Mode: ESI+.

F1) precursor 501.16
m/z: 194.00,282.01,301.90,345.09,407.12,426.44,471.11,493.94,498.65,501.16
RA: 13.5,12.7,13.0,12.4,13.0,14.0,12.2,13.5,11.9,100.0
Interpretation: Ion formula probably C20H30NaO13+. This ion alone may not settle the call. Elutes at 2.1 min.

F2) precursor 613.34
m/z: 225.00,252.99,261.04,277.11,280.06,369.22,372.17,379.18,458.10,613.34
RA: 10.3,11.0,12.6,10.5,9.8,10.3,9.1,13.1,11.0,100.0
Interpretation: Ion formula probably C26H54NaO14+. This ion alone may not settle the call. Elutes at 3.0 min.

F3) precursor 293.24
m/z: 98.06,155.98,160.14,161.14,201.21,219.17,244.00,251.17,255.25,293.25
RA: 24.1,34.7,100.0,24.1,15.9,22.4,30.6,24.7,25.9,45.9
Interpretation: Ion formula probably C14H33N2O4+. This scan alone may not settle the call. Elutes at 4.9 min.

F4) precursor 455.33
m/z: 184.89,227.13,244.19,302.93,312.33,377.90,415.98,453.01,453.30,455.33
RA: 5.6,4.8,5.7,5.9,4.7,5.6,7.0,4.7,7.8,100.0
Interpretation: Composition C24H48NaO6+; not identified further. This ion alone may not settle the call. Elutes at 7.7 min.

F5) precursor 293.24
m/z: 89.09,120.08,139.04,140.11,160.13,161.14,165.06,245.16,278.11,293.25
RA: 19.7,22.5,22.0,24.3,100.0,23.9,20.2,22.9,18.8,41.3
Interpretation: [M+H]+ of C14H32N2O4, probably Edetol, CC(O)CN(CCN(CC(C)O)CC(C)O)CC(C)O. Elutes at 1.8 min.

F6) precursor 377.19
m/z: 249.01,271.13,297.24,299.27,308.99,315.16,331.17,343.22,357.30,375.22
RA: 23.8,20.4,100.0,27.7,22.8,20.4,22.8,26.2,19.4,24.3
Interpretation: Ion formula probably C16H34NaO6S+. This scan alone may not settle the call. Elutes at 6.3 min.

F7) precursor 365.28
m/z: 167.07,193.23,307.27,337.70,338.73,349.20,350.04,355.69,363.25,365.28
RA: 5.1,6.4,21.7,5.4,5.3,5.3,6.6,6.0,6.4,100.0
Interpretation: Ion formula probably C19H38N2NaO3+. This spectrum alone may not be enough to confirm it. Elutes at 4.7 min.

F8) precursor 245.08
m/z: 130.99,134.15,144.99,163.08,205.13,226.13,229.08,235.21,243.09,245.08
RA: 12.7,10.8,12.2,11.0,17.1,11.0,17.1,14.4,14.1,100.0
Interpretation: Ion formula probably C12H14NaO4+. This ion alone may not settle the call. Elutes at 4.8 min.

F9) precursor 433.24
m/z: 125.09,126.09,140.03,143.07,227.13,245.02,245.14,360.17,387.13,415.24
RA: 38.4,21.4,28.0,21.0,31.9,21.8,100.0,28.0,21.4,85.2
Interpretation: Ion formula probably C21H37O9+. Elutes at 4.4 min.

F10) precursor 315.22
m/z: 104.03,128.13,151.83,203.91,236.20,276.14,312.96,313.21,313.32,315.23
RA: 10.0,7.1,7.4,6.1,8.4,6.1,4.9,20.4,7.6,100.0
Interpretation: Ion formula probably C14H32N2NaO4+. This ion alone may not settle the call. Elutes at 9.7 min.

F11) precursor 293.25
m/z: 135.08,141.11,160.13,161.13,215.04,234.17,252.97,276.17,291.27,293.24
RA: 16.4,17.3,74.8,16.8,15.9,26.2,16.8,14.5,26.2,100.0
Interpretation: [M+H]+ of C14H32N2O4; best candidate, uncertain: Edetol, CC(O)CN(CCN(CC(C)O)CC(C)O)CC(C)O. Elutes at 5.5 min.

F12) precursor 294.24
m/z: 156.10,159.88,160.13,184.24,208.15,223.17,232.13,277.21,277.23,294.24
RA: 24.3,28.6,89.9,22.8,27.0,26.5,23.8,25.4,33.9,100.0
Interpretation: Composition C16H33NNaO2+; not identified further. This ion alone may not settle the call. Elutes at 6.2 min.

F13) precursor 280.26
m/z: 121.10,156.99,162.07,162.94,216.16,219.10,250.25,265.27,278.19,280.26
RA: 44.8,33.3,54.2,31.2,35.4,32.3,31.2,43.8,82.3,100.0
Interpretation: Ion formula probably C18H34NO+. This ion alone may not settle the call. Elutes at 4.9 min.

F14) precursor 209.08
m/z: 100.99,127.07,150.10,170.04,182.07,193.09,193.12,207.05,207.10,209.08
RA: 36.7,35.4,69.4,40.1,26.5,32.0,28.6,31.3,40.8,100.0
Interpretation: Ion formula probably C9H14NaO4+. This ion alone may not settle the call. Elutes at 2.5 min.

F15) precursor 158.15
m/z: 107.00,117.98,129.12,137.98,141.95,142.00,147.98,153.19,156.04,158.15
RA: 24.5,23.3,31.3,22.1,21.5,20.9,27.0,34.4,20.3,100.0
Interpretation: Ion formula probably C9H20NO+. This scan alone may not settle the call. Elutes at 4.5 min.

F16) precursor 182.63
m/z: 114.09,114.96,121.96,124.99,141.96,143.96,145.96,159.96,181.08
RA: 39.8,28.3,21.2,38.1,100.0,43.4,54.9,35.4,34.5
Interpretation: Likely inorganic or metal-containing ion. Elutes at 2.1 min.

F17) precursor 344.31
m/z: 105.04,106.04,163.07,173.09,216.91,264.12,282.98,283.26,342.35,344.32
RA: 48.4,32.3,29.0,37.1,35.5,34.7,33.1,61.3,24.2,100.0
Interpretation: Ion formula probably C20H42NO3+. This scan alone may not settle the call. Elutes at 6.1 min.

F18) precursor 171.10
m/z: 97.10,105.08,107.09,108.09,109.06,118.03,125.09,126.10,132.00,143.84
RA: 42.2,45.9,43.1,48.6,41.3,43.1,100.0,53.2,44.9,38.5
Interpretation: Ion formula probably C9H15O3+. This ion alone may not settle the call. Elutes at 3.2 min.

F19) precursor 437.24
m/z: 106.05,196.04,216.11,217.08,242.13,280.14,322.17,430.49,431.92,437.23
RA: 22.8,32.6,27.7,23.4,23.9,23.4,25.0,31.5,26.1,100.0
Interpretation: Ion formula probably C18H38NaO10+. This ion alone may not settle the call. Elutes at 2.6 min.

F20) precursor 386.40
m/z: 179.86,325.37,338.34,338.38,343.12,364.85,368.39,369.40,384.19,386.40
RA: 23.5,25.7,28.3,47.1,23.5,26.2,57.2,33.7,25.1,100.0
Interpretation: Ion formula probably C24H52NO2+. Elutes at 7.5 min.

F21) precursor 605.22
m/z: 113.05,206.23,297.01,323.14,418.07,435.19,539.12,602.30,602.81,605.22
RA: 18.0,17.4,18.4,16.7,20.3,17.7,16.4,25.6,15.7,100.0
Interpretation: Ion formula probably C28H38NaO13+. This scan alone may not settle the call. Elutes at 2.8 min.

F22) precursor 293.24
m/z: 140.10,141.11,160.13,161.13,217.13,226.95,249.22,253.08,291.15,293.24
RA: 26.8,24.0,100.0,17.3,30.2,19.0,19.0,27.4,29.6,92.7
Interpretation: Tentatively Edetol, CC(O)CN(CCN(CC(C)O)CC(C)O)CC(C)O or a related isomer (C14H32N2O4, [M+H]+). Elutes at 6.0 min.

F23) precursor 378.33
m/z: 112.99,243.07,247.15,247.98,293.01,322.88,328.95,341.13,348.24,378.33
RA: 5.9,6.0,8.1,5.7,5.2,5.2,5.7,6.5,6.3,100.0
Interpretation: Ion formula probably C22H45NNaO2+. This ion alone may not settle the call. Elutes at 7.3 min.

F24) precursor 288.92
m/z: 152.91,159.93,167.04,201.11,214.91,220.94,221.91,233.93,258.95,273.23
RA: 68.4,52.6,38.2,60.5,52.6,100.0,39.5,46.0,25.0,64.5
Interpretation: Likely inorganic or metal-containing ion. Elutes at 10.0 min.

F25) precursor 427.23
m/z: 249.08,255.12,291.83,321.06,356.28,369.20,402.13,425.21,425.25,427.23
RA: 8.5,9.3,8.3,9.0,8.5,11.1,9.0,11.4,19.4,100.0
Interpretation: Composition C20H36NaO8+; not identified further. This ion alone may not settle the call. Elutes at 4.3 min.

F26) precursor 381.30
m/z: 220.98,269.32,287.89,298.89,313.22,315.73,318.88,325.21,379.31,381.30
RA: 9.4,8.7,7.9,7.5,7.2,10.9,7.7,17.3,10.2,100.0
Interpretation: Ion formula probably C21H42NaO4+. This ion alone may not settle the call. Elutes at 7.7 min.

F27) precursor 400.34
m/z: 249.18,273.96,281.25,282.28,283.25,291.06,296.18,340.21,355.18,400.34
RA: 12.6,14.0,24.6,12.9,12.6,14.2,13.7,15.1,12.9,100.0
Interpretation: Ion formula probably C23H46NO4+. This scan alone may not settle the call. Elutes at 5.9 min.

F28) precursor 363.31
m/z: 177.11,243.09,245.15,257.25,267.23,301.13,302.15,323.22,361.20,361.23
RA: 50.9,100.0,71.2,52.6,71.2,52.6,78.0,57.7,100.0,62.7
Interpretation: Ion formula probably C20H43O5+. This scan alone may not settle the call. Elutes at 6.4 min.

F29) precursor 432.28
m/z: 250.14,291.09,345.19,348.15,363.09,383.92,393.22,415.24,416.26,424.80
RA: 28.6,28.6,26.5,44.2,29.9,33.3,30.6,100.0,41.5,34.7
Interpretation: Ion formula probably C18H42NO10+. This scan alone may not settle the call. Elutes at 2.6 min.

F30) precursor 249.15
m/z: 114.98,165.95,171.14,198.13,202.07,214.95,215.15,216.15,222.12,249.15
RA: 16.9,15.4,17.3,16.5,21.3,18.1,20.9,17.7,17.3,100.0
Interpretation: Ion formula probably C13H22NaO3+. This ion alone may not settle the call. Elutes at 3.6 min.

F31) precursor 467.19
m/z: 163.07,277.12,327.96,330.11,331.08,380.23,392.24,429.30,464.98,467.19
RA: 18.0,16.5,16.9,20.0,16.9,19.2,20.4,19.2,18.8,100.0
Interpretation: Ion formula probably C21H32NaO10+. This ion alone may not settle the call. Elutes at 2.6 min.

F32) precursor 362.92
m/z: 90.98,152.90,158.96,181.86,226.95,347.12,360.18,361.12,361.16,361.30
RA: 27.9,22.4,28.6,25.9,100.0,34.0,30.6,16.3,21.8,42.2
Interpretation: Likely inorganic or metal-containing ion. This scan alone may not settle the call. Elutes at 10.1 min.

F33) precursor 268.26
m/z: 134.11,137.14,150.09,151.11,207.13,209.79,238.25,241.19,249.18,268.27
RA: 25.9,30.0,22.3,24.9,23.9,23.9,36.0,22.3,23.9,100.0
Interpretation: Ion formula probably C17H34NO+. This ion alone may not settle the call. Elutes at 5.3 min.

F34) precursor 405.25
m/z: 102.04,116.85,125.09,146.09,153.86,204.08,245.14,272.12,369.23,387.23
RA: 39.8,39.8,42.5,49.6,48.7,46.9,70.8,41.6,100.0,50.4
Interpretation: Composition C20H37O8+; not identified further. This scan alone may not settle the call. Elutes at 4.3 min.

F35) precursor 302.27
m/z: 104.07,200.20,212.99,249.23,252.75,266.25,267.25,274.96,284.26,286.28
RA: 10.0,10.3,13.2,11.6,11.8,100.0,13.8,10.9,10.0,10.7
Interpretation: Ion formula probably C17H36NO3+. Elutes at 4.6 min.
Chance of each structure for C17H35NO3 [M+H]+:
2-dodecyl-5-(hydroxymethyl)pyrrolidine-3,4-diol, CCCCCCCCCCCCC1NC(CO)C(O)C1O 6%
2-(hydroxymethyl)-6-undecylpiperidine-3,4-diol, CCCCCCCCCCCC1CC(O)C(O)C(CO)N1 4%
something else 90%

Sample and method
Source: Homo sapiens
Instrument: maXis
Study design: Skin swabs from many body sites of two healthy volunteers were analysed by LC-MS/MS to map the molecular composition of the skin surface in 3D. Beauty products used by the subjects and blanks are also included.
Run details: material: skin swab; extract: ethanol-water (1:1); clinical group: healthy; method: electrospray ionization (positive), C18 reverse phase, maXis Impact
Data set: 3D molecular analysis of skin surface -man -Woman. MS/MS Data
